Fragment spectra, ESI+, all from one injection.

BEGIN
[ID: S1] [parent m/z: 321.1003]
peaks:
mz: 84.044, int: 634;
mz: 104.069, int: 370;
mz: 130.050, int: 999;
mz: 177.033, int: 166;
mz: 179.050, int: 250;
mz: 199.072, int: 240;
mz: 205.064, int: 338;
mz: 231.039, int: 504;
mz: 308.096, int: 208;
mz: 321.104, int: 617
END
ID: Unassigned. Elutes at 3.2 min.

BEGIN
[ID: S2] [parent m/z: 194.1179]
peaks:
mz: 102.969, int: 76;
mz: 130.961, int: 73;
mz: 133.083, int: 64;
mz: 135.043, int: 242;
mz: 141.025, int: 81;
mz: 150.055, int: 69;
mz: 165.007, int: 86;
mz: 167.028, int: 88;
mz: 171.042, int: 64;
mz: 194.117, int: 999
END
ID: Ion formula probably C11H16NO2+. A better scan would help confirm this. Elutes at 3.2 min.

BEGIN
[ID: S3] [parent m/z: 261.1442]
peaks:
mz: 84.044, int: 66 C4H6NO+ loss of C7H15NO4;
mz: 86.096, int: 220 C5H12N+ loss of C6H9NO5;
mz: 98.974, int: 104;
mz: 132.102, int: 743 C6H14NO2+ loss of C5H7NO3;
mz: 158.996, int: 124;
mz: 177.010, int: 242;
mz: 195.017, int: 103;
mz: 198.111, int: 188 C10H16NO3+ loss of CH5NO2;
mz: 244.118, int: 140 C11H18NO5+ loss of NH3;
mz: 261.144, int: 999 C11H21N2O5+ precursor
END
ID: Tentatively gamma-Glutamylleucine, CC(C)CC(NC(=O)CCC(N)C(=O)O)C(=O)O or a related isomer (C11H20N2O5, [M+H]+). Class: Carboxylic acids and derivatives. (p = 0.58). Elutes at 3.2 min.
Candidates for C11H20N2O5 [M+H]+, with the chance of each: gamma-Glutamylleucine, CC(C)CC(NC(=O)CCC(N)C(=O)O)C(=O)O (32%); gamma-Glu-Ile, CCC(C)C(NC(=O)CCC(N)C(=O)O)C(=O)O (27%); 2-[[(4S)-4-amino-4-carboxybutanoyl]amino]hexanoic acid, CCCCC(NC(=O)CCC(N)C(=O)O)C(=O)O (6%); something else (35%)

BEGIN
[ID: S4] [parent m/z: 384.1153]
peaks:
mz: 124.086, int: 52 C6H10N3+;
mz: 130.050, int: 92 C5H8NO3+;
mz: 136.063, int: 210 C7H8N2O+•;
mz: 146.092, int: 52 C5H12N3O2+;
mz: 162.075, int: 169 C6H12NO4+;
mz: 216.896, int: 54;
mz: 234.065, int: 61;
mz: 252.073, int: 999 C9H10N5O4+ loss of C5H8O4;
mz: 253.077, int: 208;
mz: 384.116, int: 766 C14H18N5O8+ precursor
END
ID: Likely S-N6-succinyladenosine, O=C(O)CC(Nc1ncnc2c1ncn2C1OC(CO)C(O)C1O)C(=O)O (C14H17N5O8, [M+H]+). (p = 0.81). Elutes at 3.2 min.
Candidates for C14H17N5O8 [M+H]+, with the chance of each: S-N6-succinyladenosine, O=C(O)CC(Nc1ncnc2c1ncn2C1OC(CO)C(O)C1O)C(=O)O (81%); something else (19%)

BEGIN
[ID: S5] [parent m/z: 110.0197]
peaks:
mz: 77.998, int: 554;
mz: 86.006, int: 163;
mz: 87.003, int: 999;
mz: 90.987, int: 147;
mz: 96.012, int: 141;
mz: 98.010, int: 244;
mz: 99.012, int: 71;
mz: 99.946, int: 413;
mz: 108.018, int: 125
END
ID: Probably not a sample metabolite as such: magnesium adduct ion, MgC2H7O2Na+. A better scan would help confirm this. (p = 0.79). Elutes at 3.3 min.

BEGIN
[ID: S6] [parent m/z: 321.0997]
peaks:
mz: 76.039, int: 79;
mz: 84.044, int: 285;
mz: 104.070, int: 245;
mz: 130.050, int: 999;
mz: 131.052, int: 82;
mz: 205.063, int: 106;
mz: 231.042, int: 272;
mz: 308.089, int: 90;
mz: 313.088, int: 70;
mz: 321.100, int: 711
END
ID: No confident match or formula. Elutes at 3.3 min.

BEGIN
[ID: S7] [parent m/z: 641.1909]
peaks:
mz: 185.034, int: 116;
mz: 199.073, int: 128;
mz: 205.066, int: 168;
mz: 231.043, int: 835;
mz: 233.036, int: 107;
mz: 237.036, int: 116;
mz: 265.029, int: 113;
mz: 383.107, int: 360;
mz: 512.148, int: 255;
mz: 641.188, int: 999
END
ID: Losses from the precursor: C5H7NO3 to 512.148. Elutes at 3.3 min.

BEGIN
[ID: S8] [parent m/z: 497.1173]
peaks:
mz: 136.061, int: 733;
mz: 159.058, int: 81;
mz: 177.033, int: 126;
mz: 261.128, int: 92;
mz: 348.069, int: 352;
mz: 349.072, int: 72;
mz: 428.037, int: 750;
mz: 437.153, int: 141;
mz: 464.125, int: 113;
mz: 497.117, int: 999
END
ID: Likely formula C18H21N6O9P ([M+H]+, ion C18H22N6O9P+). Class: Purine nucleotides. A better scan would help confirm this. (p = 0.71). Elutes at 3.3 min.
Candidates for C18H21N6O9P [M+H]+, with the chance of each: 2-Amino-3-hydroxy-4-methylbenzoyl-AMP, Cc1ccc(C(=O)OP(=O)(O)OCC2OC(n3cnc4c(N)ncnc43)C(O)C2O)c(N)c1O (31%); Cc1ncc(COP(=O)(O)OC2C(CO)OC(n3cnc4c(N)ncnc43)C2O)c(C=O)c1O (11%); something else (58%)

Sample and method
Organism or sample type: Mus musculus
Mass spectrometer: maXis
Study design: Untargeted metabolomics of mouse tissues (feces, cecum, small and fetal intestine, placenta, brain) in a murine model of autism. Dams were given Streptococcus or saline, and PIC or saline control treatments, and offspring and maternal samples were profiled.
Project: CalTech murine model autism study
